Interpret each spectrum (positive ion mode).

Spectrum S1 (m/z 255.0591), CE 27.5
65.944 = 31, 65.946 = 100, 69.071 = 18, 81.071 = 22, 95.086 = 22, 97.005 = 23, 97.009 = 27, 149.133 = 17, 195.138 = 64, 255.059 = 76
No confident match or formula. The spectrum may be mixed. tR 34.4 min.

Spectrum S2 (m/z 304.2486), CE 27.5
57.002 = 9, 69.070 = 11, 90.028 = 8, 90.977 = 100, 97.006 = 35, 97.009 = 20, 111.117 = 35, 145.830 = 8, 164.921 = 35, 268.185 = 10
Fragments with one fitting formula: 111.117 C8H15+, 69.070 C5H9+. The spectrum may be mixed. tR 34.4 min.

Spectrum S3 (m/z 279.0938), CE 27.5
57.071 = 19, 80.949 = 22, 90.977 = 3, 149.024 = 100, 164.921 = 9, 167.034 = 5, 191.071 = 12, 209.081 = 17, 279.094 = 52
Best ion formula, uncertain: C18H16OP+. Some main peaks are unassigned, so the spectrum may be mixed. The spectrum may be mixed. tR 34.4 min.

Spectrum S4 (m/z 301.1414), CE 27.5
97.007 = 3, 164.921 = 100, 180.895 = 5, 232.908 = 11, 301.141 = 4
Ion formula C16H22NaO4+; adduct and structure open. This ion alone may not settle the call. Some main peaks are unassigned, so the spectrum may be mixed. The spectrum may be mixed. tR 34.4 min.

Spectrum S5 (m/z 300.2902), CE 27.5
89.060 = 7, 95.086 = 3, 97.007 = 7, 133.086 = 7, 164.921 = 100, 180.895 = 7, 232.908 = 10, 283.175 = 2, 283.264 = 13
Best ion formula, uncertain: C18H38NO2+. Some main peaks are unassigned, so the spectrum may be mixed. The spectrum may be mixed. tR 34.4 min.

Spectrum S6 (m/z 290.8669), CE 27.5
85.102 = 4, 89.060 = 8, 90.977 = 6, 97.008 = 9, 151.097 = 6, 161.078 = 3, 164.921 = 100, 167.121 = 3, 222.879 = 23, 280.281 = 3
Reads as inorganic or metal-containing ion. Estimated probability 0.80. tR 34.5 min.

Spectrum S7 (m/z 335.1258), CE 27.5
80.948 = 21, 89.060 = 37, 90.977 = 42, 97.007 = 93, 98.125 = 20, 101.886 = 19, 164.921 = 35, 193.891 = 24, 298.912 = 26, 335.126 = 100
Ion formula C19H20NaO4+; adduct and structure open. This ion alone may not settle the call. Some main peaks are unassigned, so the spectrum may be mixed. tR 34.5 min.

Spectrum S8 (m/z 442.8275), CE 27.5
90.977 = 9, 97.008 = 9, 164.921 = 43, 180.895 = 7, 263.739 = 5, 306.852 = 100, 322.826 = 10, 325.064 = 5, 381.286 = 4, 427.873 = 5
Reads as inorganic or metal-containing ion. Estimated probability 0.80. tR 34.5 min.

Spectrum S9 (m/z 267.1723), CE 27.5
57.071 = 5 "C4H9+", 95.086 = 7 "C7H11+", 97.007 = 16, 98.985 = 100 "H4O4P+", 155.047 = 9 "C4H12O4P+", 159.042 = 20, 189.164 = 5, 221.190 = 4, 231.175 = 5, 244.902 = 5
[M+H]+ of C12H27O4P; best candidate, uncertain: Tributyl phosphate, CCCCOP(=O)(OCCCC)OCCCC. Class: Organic phosphoric acids and derivatives. A better scan would help confirm this. Estimated probability 0.55. The spectrum may be mixed. tR 34.5 min.
Structure candidates for C12H27O4P [M+H]+, most likely first: Tributyl phosphate, CCCCOP(=O)(OCCCC)OCCCC, p=55%; Triisobutyl phosphate, CC(C)COP(=O)(OCC(C)C)OCC(C)C, p=5%; something else, p=40%

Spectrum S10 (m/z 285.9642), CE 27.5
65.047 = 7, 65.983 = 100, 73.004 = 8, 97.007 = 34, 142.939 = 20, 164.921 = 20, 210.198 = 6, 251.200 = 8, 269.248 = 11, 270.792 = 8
Reads as inorganic or metal-containing ion. A better scan would help confirm this. Estimated probability 0.78. The spectrum may be mixed. tR 34.5 min.

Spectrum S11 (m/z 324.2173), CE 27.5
57.071 = 33 "C4H9+", 59.050 = 20 "C3H7O+", 87.045 = 27 "C4H7O2+", 89.060 = 18, 97.006 = 45, 97.009 = 32, 148.171 = 15, 149.023 = 100 "C8H5O3+", 209.081 = 39 "C11H13O4+", 307.065 = 14
Likely formula C18H26O4 ([M+NH4]+, ion C18H30NO4+). Class: Benzene and substituted derivatives. Estimated probability 0.71. tR 34.5 min.
Structure candidates for C18H26O4 [M+NH4]+, most likely first: 2-O-heptyl 1-O-propyl benzene-1,2-dicarboxylate, CCCCCCCOC(=O)c1ccccc1C(=O)OCCC, p=16%; CCCOC(=O)c1ccccc1C(=O)OC(C(C)C)C(C)C, p=6%; 4-O-heptyl 1-O-propyl benzene-1,4-dicarboxylate, CCCCCCCOC(=O)c1ccc(C(=O)OCCC)cc1, p=5%; 3-O-heptyl 1-O-propyl benzene-1,3-dicarboxylate, CCCCCCCOC(=O)c1cccc(C(=O)OCCC)c1, p=3%; something else, p=70%

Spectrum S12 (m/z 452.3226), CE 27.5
89.060 = 55 "C4H9O2+", 145.122 = 71 "C8H17O2+", 155.070 = 65 "C8H11O3+", 157.086 = 18 "C8H13O3+", 163.133 = 100 "C8H19O3+", 164.921 = 17, 173.081 = 15 "C8H13O4+", 217.108 = 27 "C10H17O5+", 255.160 = 19, 317.196 = 28
[M+NH4]+ of C22H42O8; best candidate, uncertain: Bis[2-(2-butoxyethoxy)ethyl] hexandioate, CCCCOCCOCCOC(=O)CCCCC(=O)OCCOCCOCCCC. Estimated probability 0.69. tR 34.5 min.
Structure candidates for C22H42O8 [M+NH4]+, most likely first: Bis[2-(2-butoxyethoxy)ethyl] hexandioate, CCCCOCCOCCOC(=O)CCCCC(=O)OCCOCCOCCCC, p=69%; something else, p=31%

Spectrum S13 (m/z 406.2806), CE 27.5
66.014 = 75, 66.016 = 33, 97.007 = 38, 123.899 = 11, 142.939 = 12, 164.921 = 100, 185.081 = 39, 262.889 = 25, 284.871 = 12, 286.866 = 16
Best ion formula, uncertain: C20H40NO7+. This spectrum alone may not be enough to confirm it. Some main peaks are unassigned, so the spectrum may be mixed. tR 34.5 min.

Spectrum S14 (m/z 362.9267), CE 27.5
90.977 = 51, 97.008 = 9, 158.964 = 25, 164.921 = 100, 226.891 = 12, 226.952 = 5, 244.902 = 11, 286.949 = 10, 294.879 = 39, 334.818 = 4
Reads as inorganic or metal-containing ion. Estimated probability 0.80. The spectrum may be mixed. tR 34.5 min.

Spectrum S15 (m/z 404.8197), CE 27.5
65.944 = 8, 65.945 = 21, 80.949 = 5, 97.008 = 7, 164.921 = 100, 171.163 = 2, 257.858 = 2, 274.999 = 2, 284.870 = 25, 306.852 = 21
Reads as inorganic or metal-containing ion. Estimated probability 0.80. tR 34.5 min.

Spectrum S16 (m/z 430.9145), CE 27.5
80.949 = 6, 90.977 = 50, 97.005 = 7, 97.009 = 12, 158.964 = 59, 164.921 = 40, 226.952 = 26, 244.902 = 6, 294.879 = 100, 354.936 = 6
Reads as inorganic or metal-containing ion. A better scan would help confirm this. Estimated probability 0.78. The spectrum may be mixed. tR 34.5 min.

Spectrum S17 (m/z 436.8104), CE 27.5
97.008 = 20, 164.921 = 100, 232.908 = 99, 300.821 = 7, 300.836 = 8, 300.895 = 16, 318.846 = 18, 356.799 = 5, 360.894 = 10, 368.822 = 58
Reads as inorganic or metal-containing ion. Estimated probability 0.80. The spectrum may be mixed. tR 34.6 min.

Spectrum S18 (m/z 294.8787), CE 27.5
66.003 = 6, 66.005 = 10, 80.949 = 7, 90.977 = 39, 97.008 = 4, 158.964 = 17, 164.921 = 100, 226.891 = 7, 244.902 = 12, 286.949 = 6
Reads as inorganic or metal-containing ion. Estimated probability 0.80. The spectrum may be mixed. tR 34.6 min.

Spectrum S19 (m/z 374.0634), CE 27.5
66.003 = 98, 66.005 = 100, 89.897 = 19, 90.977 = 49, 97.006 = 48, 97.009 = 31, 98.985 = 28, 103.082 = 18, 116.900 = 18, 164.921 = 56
Reads as inorganic or metal-containing ion. A better scan would help confirm this. Estimated probability 0.78. tR 34.6 min.

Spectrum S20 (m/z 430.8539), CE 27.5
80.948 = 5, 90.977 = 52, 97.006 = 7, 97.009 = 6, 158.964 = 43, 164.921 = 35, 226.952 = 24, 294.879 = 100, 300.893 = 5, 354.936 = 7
Reads as inorganic or metal-containing ion. Estimated probability 0.80. The spectrum may be mixed. tR 34.6 min.

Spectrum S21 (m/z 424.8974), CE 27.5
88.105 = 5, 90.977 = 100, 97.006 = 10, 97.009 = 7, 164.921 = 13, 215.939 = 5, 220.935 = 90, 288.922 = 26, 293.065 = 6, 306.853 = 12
Reads as inorganic or metal-containing ion. A better scan would help confirm this. Estimated probability 0.78. tR 34.6 min.

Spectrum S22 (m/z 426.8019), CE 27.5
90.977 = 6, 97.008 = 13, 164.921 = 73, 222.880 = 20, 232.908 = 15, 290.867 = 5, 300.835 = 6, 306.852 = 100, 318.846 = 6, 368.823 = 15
Reads as inorganic or metal-containing ion. Estimated probability 0.80. The spectrum may be mixed. tR 34.6 min.

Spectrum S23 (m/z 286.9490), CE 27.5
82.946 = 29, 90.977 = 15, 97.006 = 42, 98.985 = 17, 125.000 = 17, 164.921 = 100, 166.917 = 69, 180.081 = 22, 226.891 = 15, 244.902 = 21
Reads as inorganic or metal-containing ion. Estimated probability 0.80. The spectrum may be mixed. tR 34.6 min.

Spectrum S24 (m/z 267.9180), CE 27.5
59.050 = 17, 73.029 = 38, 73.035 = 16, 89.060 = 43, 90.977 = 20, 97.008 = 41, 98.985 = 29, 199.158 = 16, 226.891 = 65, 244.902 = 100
Reads as inorganic or metal-containing ion. Estimated probability 0.80. The spectrum may be mixed. tR 34.7 min.

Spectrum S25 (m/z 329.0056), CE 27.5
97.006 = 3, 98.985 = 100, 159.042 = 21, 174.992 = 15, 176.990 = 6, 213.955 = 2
Best ion formula, uncertain: C9H19Cl3O4P+. What was isolated is the M+2 isotope of that ion. tR 34.7 min.

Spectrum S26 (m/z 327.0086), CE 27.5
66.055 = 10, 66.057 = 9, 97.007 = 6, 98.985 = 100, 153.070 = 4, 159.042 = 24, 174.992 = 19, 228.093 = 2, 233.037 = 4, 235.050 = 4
Best ion formula, uncertain: C9H19Cl3O4P+. tR 34.7 min.

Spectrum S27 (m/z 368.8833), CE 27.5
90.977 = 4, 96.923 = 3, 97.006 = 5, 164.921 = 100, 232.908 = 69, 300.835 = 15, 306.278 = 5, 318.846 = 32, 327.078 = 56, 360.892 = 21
Reads as inorganic or metal-containing ion. Estimated probability 0.80. The spectrum may be mixed. tR 34.7 min.

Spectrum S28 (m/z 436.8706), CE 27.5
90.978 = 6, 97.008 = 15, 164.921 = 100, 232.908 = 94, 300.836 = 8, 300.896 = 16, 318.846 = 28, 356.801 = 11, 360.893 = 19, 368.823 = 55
Reads as inorganic or metal-containing ion. Estimated probability 0.80. The spectrum may be mixed. tR 34.7 min.

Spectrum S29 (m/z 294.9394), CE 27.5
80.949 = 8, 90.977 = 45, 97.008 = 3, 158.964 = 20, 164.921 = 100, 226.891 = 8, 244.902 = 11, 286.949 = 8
Reads as inorganic or metal-containing ion. A better scan would help confirm this. Estimated probability 0.78. The spectrum may be mixed. tR 34.7 min.

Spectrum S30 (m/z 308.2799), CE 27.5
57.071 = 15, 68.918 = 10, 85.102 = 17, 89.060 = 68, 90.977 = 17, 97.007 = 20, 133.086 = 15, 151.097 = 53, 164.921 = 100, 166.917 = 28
Best ion formula, uncertain: C16H38NO4+. This spectrum alone may not be enough to confirm it. Some main peaks are unassigned, so the spectrum may be mixed. tR 34.7 min.

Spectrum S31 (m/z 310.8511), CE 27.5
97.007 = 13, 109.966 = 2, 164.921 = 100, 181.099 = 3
Reads as inorganic or metal-containing ion. A better scan would help confirm this. Estimated probability 0.78. tR 34.7 min.

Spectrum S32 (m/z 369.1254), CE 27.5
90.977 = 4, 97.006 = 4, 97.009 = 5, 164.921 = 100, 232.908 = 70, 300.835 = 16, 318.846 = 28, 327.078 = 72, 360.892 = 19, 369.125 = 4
Ion formula C21H22O4P+; adduct and structure open. A better scan would help confirm this. Some main peaks are unassigned, so the spectrum may be mixed. The spectrum may be mixed. tR 34.7 min.

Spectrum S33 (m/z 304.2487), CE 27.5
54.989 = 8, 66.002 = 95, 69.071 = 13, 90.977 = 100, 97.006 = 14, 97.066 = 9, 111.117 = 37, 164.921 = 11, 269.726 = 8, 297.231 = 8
Best ion formula, uncertain: C16H34NO4+. A better scan would help confirm this. Some main peaks are unassigned, so the spectrum may be mixed. The spectrum may be mixed. tR 34.7 min.

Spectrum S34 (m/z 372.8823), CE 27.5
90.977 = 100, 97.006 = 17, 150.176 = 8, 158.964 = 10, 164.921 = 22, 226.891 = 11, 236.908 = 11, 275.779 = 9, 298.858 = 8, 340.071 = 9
Reads as inorganic or metal-containing ion. Estimated probability 0.80. The spectrum may be mixed. tR 34.7 min.

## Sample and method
Source: Homo sapiens
Instrument: Thermo Q Exactive Orbitrap
Preparation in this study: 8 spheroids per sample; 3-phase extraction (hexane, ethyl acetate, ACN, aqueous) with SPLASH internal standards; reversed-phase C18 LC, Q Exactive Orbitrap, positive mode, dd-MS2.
Material: Adipocyte spheroids
Extract: ACN phase
Treatment: adipogenic differentiation cocktail
Time: day 0
Strain: TERT-hWA
Method: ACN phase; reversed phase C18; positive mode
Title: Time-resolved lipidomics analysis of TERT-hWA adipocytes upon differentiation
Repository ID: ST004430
